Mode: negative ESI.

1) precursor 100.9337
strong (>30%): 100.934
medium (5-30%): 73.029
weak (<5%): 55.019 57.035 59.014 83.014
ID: No formula scored well. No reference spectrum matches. RT = 4.3 min Energy setting: 30.

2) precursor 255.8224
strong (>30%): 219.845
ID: Likely inorganic or metal-containing ion. A better scan would help confirm this. (p = 0.78). RT = 4.3 min Energy setting: 30.

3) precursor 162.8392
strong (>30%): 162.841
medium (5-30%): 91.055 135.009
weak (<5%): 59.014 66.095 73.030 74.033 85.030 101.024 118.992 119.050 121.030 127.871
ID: No formula scored well. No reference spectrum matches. The spectrum may be mixed. RT = 4.3 min Energy setting: 30.

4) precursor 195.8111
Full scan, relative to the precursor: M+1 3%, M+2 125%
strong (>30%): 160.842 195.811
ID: Likely inorganic or metal-containing ion. (p = 0.80). RT = 4.3 min Energy setting: 30.

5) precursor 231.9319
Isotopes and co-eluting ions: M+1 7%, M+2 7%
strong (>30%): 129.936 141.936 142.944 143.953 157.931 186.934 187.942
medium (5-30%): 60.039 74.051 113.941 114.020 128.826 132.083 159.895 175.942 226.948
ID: Likely inorganic or metal-containing ion. (p = 0.80). RT = 4.3 min Energy setting: 30.

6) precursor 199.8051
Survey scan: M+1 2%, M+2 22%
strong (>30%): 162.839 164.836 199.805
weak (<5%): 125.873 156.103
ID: Likely inorganic or metal-containing ion. A better scan would help confirm this. (p = 0.78). RT = 4.3 min Energy setting: 30.

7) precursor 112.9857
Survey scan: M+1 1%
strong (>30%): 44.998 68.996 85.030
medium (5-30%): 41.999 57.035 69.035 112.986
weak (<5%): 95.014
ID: Composition C2F3O2-; not identified further. RT = 4.3 min Energy setting: 30.

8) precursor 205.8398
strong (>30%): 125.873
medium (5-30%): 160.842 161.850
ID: Likely inorganic or metal-containing ion. (p = 0.80). RT = 4.3 min Energy setting: 30.

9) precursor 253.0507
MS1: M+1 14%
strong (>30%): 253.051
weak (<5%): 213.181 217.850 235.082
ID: Ion formula probably C15H9O4-. RT = 4.3 min Energy setting: 30.

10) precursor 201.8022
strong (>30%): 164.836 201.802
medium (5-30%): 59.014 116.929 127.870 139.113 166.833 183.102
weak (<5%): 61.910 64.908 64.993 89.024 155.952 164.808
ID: Likely inorganic or metal-containing ion. (p = 0.80). RT = 4.3 min Energy setting: 30.

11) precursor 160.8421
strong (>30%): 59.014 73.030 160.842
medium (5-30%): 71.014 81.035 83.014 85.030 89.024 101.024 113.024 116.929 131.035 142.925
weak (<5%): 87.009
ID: No formula scored well. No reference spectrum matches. The spectrum may be mixed. RT = 4.3 min Energy setting: 30.

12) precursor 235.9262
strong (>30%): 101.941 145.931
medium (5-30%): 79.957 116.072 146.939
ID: Likely inorganic or metal-containing ion. (p = 0.65). RT = 4.3 min Energy setting: 30.

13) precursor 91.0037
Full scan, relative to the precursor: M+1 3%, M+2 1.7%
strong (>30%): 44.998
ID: Composition C2H3O4-; not identified further. A better scan would help confirm this. (p = 0.95). RT = 4.3 min Energy setting: 30.
Peak formulas, by exact mass: 44.998 CHO2- (loss of CH2O2)

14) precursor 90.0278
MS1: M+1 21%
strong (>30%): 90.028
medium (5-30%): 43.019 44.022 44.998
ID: Composition C3H5O3-; not identified further. What was isolated is the M+1 isotope of that ion. (p = 0.98). RT = 4.3 min Energy setting: 30.

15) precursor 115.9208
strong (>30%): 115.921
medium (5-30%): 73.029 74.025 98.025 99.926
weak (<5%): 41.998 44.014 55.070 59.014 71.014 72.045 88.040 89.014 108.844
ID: No formula scored well. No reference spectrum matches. The spectrum may be mixed. RT = 4.3 min Energy setting: 30.

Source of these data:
Organism: Lacticaseibacillus casei
Acquired on: Thermo Orbitrap Exploris 120
Sample metadata: medium: MRS; treatment: hydrogen peroxide oxidative stress; method: negative ion mode, reversed phase; time: 2 hours; dose: 1.5 mM; genotype: evolved strain; material: bacterial cells
Data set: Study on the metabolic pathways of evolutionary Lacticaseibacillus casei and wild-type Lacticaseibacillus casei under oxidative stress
